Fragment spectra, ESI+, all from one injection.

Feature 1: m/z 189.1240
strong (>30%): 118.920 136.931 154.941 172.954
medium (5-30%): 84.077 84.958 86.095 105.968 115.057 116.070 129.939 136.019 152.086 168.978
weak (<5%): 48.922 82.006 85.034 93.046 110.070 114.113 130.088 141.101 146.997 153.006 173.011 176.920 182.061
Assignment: Best ion formula, uncertain: C8H17N2O3+. This scan alone may not settle the call. Some main peaks are unassigned, so the spectrum may be mixed. It comes off at 29 s.

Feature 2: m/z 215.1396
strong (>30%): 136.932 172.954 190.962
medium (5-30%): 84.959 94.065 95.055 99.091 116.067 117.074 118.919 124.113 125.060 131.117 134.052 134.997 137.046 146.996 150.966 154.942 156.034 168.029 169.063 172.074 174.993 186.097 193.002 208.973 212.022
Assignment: Best ion formula, uncertain: C10H19N2O3+. This scan alone may not settle the call. Some main peaks are unassigned, so the spectrum may be mixed. It comes off at 33 s.

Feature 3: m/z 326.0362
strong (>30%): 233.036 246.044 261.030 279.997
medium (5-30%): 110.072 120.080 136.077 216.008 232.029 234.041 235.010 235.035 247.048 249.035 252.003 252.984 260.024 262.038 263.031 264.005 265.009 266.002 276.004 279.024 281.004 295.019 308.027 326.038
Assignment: Likely Urothion, CSc1c(C(O)CO)sc2nc3nc(N)[nH]c(=O)c3nc12 (C11H11N5O3S2, [M+H]+). Confidence 0.76. It comes off at 99 s.
Ranked candidates for C11H11N5O3S2 [M+H]+: Urothion, CSc1c(C(O)CO)sc2nc3nc(N)[nH]c(=O)c3nc12 (0.76); other (0.24)
Peaks: m/z 326.038 C11H12N5O3S2+ precursor; m/z 308.027 C11H10N5O2S2+ (H2O lost); m/z 279.997 C9H6N5O2S2+ (C2H6O lost); m/z 262.038 C10H8N5O2S+ (CH4OS lost); m/z 260.024 C10H6N5O2S+ (CH6OS lost); m/z 252.984 C8H5N4O2S2+ (C3H7NO lost); m/z 246.044 C10H8N5OS+ (CH4O2S lost); m/z 235.010 C9H7N4S2+ (C2H5NO3 lost); m/z 232.029 C9H6N5OS+ (C2H6O2S lost); m/z 120.080 C8H10N+

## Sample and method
Source: Mus musculus
Acquired on: impact
Study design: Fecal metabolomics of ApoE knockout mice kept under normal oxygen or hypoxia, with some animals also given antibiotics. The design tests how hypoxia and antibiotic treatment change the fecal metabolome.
Material: feces
Genotype: ApoE knockout
Dataset: ApoE-Knockout Mice Hypoxia Antibiotics
Keywords: Fecal, Mouse, Hypoxia
Accession: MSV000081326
